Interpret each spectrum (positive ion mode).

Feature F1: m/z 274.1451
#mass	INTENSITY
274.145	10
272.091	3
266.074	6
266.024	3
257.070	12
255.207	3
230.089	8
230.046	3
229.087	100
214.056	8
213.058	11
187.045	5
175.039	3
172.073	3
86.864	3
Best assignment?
Composition C16H20NO3+; not identified further. A better scan would help confirm this. Confidence 0.97. It comes off at 5.4 min.
Fragment ions: m/z 229.087 C14H13O3+ (loss of C2H7N); m/z 274.145 C16H20NO3+ precursor

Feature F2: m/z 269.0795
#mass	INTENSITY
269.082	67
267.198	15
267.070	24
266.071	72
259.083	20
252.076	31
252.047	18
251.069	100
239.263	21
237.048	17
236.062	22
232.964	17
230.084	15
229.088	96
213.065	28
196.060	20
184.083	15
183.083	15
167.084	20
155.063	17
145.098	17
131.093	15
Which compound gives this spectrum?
Mass differences fit H2O to 251.069. It comes off at 5.4 min.

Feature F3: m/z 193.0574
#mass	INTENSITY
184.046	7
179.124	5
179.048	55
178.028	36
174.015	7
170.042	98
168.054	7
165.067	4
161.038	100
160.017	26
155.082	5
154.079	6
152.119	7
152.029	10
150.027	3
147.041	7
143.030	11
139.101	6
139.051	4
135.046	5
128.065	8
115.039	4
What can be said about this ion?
Likely calcium adduct ion: CaC6H17O2S+. Confidence 0.59. It comes off at 5.5 min.

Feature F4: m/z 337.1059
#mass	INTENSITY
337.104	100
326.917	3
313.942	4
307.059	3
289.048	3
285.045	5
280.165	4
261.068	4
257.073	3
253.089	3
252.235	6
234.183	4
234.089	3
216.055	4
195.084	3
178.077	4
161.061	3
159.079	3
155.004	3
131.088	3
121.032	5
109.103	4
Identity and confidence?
Composition C18H18NaO5+; not identified further. This ion alone may not settle the call. It comes off at 5.6 min.

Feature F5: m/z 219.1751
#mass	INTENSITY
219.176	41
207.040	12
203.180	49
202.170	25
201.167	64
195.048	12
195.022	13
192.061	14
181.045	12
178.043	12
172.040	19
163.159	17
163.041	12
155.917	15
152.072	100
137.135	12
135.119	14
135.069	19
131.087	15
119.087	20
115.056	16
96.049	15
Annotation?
Composition C15H23O+; not identified further. A better scan would help confirm this. Some main peaks are unassigned, so the spectrum may be mixed. It comes off at 5.6 min.

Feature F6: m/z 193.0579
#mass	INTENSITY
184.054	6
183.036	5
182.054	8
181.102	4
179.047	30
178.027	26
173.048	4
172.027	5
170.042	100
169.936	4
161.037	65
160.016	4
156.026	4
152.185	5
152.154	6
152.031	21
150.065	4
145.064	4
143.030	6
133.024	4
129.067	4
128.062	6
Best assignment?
Likely calcium adduct ion: CaC6H17O2S+. Confidence 0.59. It comes off at 5.5 min.

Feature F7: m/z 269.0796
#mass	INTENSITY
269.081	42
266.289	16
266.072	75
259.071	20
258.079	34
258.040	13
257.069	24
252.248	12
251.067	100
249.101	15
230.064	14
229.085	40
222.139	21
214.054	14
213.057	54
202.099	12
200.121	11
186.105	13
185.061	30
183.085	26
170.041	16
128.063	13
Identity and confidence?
Ion formula probably C14H14NaO4+. A better scan would help confirm this. Some main peaks are unassigned, so the spectrum may be mixed. It comes off at 5.4 min.

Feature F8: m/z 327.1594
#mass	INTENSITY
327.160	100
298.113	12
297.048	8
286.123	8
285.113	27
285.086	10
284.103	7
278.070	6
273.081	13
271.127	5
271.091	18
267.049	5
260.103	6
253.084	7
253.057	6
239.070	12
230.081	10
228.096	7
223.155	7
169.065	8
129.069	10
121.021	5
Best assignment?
Likely formula C20H22O4 ([M+H]+, ion C20H23O4+). It comes off at 5.6 min.

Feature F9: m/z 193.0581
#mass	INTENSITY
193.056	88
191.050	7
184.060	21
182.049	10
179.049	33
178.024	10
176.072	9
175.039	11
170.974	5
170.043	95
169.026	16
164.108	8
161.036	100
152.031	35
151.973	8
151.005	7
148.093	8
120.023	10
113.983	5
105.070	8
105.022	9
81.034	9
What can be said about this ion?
Likely calcium adduct ion: CaC6H17O2S+. Confidence 0.59. It comes off at 5.5 min.

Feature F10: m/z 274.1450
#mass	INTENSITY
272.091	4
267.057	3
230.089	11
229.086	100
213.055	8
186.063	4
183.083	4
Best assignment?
Composition C16H20NO3+; not identified further. A better scan would help confirm this. Confidence 0.94. It comes off at 5.4 min.
Fragment ions: m/z 229.086 C14H13O3+ (loss of C2H7N)

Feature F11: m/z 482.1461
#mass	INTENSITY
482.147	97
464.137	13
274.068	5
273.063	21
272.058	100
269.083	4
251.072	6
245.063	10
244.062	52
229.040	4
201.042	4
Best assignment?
Likely formula C25H23NO9 ([M+H]+, ion C25H24NO9+). It comes off at 5.2 min.

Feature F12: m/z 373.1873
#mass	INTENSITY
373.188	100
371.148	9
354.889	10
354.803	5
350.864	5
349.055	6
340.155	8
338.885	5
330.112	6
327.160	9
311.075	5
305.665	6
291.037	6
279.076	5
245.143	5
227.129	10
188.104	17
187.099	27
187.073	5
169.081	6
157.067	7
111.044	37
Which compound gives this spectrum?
Composition C18H29O8+; not identified further. A better scan would help confirm this. It comes off at 5.2 min.

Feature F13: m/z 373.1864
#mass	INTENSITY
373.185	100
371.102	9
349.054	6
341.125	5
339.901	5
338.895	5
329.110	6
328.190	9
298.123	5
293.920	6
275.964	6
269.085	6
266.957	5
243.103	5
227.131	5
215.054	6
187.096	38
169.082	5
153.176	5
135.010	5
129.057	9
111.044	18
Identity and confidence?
Composition C18H29O8+; not identified further. A better scan would help confirm this. It comes off at 5.3 min.

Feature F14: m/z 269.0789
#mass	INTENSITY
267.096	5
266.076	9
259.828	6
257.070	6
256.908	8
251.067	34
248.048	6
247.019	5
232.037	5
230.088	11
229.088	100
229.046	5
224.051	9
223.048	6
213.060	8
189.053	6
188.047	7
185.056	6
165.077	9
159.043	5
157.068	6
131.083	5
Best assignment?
Ion formula probably C14H14NaO4+. Confidence 0.59. It comes off at 5.5 min.
Fragment ions: m/z 159.043 C10H7O2+ (loss of C4H7NaO2); m/z 185.056 C10H10NaO2+ (loss of C4H4O2); m/z 189.053 C9H10NaO3+ (loss of C5H4O); m/z 229.046 C11H10NaO4+ (loss of C3H4); m/z 229.088 C14H13O3+ (loss of HNaO); m/z 251.067 C14H12NaO3+ (loss of H2O)

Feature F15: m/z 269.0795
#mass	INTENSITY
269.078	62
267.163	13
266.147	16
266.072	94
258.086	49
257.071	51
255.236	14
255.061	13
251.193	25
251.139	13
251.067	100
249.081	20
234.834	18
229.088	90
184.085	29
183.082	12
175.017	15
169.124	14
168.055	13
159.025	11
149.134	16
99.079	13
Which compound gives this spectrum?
Ion formula probably C14H14NaO4+. A better scan would help confirm this. Some main peaks are unassigned, so the spectrum may be mixed. It comes off at 5.4 min.

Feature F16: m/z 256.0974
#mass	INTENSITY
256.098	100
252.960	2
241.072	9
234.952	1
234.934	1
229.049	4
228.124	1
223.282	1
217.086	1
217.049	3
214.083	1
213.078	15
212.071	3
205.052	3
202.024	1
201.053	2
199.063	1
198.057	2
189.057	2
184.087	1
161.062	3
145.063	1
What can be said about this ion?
Likely formula C15H13NO3 ([M+H]+, ion C15H14NO3+). Confidence 0.80. It comes off at 5.6 min.
Fragment ions: m/z 201.053 C12H9O3+ (loss of C3H5N); m/z 212.071 C13H10NO2+ (loss of C2H4O); m/z 217.086 C13H13O3+ (loss of C2HN); m/z 256.098 C15H14NO3+ precursor
Possible structures for C15H13NO3 [M+H]+ (probability): 1-hydroxy-3-methoxy-10-methylacridin-9-one, COc1cc(O)c2c(=O)c3ccccc3n(C)c2c1 0.20; 3,6-dimethoxyxanthen-9-imine, COc1ccc2c(=N)c3ccc(OC)cc3oc2c1 0.07; other 0.73

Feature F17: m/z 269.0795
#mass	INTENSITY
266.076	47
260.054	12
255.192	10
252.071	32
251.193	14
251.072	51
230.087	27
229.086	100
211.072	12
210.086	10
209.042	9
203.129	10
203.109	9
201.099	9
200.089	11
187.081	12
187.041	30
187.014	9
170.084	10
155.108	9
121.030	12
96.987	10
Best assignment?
Ion formula probably C14H14NaO4+. A better scan would help confirm this. Some main peaks are unassigned, so the spectrum may be mixed. It comes off at 5.4 min.

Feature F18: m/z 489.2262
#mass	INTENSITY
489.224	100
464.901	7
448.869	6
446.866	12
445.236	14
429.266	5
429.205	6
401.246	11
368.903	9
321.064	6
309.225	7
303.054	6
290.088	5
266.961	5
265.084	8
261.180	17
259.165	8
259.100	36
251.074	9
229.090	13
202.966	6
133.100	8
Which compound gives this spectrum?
Composition C28H34NaO6+; not identified further. A better scan would help confirm this. It comes off at 5.7 min.

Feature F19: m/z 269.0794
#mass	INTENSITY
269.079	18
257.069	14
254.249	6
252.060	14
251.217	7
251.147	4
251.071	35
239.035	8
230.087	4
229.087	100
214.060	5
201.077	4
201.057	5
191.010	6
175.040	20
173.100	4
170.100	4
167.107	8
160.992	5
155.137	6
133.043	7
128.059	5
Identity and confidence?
Likely formula C14H14O4 ([M+Na]+, ion C14H14NaO4+). A better scan would help confirm this. Confidence 0.89. It comes off at 5.5 min.
Fragment ions: m/z 175.040 C10H7O3+ (loss of C4H7NaO); m/z 229.087 C14H13O3+ (loss of HNaO); m/z 269.079 C14H14NaO4+ precursor

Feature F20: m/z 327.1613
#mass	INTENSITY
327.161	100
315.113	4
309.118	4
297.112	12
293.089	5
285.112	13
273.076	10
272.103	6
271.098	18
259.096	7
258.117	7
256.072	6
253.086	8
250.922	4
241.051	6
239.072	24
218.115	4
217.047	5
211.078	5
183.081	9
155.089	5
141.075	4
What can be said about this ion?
Composition C20H23O4+; not identified further. A better scan would help confirm this. It comes off at 5.6 min.

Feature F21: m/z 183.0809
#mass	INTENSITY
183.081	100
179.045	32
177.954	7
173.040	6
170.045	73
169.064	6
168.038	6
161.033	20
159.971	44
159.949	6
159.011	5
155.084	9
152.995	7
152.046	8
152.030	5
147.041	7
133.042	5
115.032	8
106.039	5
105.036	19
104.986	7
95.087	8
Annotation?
Ion formula probably C13H11O+. A better scan would help confirm this. Some main peaks are unassigned, so the spectrum may be mixed. It comes off at 5.6 min.

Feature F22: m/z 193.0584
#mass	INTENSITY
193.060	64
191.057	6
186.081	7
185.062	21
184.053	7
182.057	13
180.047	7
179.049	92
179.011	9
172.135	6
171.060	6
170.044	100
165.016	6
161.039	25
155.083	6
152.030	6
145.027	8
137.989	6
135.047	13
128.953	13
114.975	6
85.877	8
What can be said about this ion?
Likely calcium adduct ion: CaC6H17O2S+. Confidence 0.65. It comes off at 5.3 min.

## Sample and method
Species: Citrus sinensis
Mass spectrometer: maXis 4G
Preparation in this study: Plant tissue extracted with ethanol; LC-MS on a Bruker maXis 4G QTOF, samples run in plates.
Run details: strain: Hamlin; material: Roots; genotype: rootstock: Swingle; hlb disease rating: 1
Study: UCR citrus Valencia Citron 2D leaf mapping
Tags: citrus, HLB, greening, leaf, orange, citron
